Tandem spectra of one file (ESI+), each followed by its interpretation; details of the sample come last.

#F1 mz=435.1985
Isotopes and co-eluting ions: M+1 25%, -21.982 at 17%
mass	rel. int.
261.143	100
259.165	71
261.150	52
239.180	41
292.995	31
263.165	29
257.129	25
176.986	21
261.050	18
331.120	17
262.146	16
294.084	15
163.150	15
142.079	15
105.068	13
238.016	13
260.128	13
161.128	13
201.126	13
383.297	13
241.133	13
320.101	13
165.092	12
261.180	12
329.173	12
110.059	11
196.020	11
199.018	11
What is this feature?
Neutral losses: C6H8O6 to 259.165. RT 6.5 min. Energy setting: 15.

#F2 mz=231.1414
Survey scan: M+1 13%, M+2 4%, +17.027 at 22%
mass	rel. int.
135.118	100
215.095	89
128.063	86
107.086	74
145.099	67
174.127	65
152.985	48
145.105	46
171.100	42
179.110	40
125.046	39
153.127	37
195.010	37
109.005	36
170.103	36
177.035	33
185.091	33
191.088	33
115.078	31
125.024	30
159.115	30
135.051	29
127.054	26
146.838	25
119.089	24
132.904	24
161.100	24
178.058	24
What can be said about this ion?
Best ion formula, uncertain: C12H23O2S+. The call may need more than this one scan. Some main peaks are unassigned, so the spectrum may be mixed. RT 6.6 min. Energy setting: 15.

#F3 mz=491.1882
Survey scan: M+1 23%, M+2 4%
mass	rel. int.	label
315.157	100	C17H24NaO4+
491.188	73	precursor
316.159	20
169.065	11	C12H9O+
229.090	7	C7H17O8+
265.107	7
314.178	5
193.230	4
224.793	4
288.152	3
427.247	3
144.071	3
195.791	3
117.091	3
244.828	3
229.082	3
376.163	3
478.044	3
317.162	3
212.048	3
317.192	2
416.513	2
220.792	2
223.947	2
284.244	2
304.147	2
354.332	2
456.699	2
What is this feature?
Ion C23H32NaO10+, likely [M+Na]+ of C23H32O10; structure open. RT 6.6 min. Energy setting: 15.

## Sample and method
MS platform: Waters SYNAPT G2-S
